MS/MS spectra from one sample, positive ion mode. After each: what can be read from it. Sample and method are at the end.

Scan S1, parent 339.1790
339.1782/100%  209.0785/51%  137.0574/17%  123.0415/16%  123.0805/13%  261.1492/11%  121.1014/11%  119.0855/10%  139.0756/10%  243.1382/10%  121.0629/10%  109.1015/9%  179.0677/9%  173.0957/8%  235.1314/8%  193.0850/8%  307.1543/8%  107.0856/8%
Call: C16H28NaO6+; most likely C16H28O6 as [M+Na]+. No structure assigned. This scan alone may not settle the call. tR 513 s.
Peak assignments: 339.1782 C16H28NaO6+ precursor; 261.1492 C16H21O3+ (loss of H7NaO3); 243.1382 C16H19O2+ (loss of H9NaO4); 235.1314 C12H20NaO3+; 209.0785 C9H14NaO4+; 179.0677 C8H12NaO3+; 173.0957 C12H13O+; 139.0756 C8H11O2+; 137.0574 C6H10NaO2+; 123.0415 C5H8NaO2+; 121.1014 C9H13+; 121.0629 C6H10NaO+; 119.0855 C9H11+; 109.1015 C8H13+; 107.0856 C8H11+

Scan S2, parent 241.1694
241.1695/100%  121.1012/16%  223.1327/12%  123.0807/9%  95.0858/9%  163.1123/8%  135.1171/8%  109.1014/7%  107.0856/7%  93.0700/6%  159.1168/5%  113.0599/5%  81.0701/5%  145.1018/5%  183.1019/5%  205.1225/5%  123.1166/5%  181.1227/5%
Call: Low-mass fragments fit 159.1168 C12H15+, 145.1018 C11H13+, 135.1171 C10H15+, 121.1012 C9H13+, 109.1014 C8H13+, 107.0856 C8H11+, 95.0858 C7H11+, 93.0700 C7H9+, 81.0701 C6H9+. Formula: undetermined. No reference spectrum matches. tR 513 s.

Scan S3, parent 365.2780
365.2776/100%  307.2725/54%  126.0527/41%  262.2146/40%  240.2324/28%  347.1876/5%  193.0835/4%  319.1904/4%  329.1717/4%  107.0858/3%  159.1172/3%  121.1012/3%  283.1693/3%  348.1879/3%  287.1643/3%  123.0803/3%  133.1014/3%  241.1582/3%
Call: Likely Lauramidopropyl betaine, CCCCCCCCCCCC(=O)NCCC[N+](C)(C)CC(=O)[O-] or a close isomer (C19H38N2O3, [M+Na]+). tR 514 s.
Structure candidates for C19H38N2O3 [M+Na]+, most likely first: Lauramidopropyl betaine, CCCCCCCCCCCC(=O)NCCC[N+](C)(C)CC(=O)[O-]: 88%; other: 12%
Peak assignments: 365.2776 C19H38N2NaO3+ precursor; 307.2725 C17H36N2NaO+ (loss of C2H2O2); 262.2146 C15H29NNaO+; 240.2324 C15H30NO+; 193.0835 C9H14NaO3+; 159.1172 C12H15+; 133.1014 C10H13+; 126.0527 C4H9NNaO2+; 121.1012 C9H13+; 107.0858 C8H11+

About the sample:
Source given for the study: environmental samples
Instrument: Q Exactive
Study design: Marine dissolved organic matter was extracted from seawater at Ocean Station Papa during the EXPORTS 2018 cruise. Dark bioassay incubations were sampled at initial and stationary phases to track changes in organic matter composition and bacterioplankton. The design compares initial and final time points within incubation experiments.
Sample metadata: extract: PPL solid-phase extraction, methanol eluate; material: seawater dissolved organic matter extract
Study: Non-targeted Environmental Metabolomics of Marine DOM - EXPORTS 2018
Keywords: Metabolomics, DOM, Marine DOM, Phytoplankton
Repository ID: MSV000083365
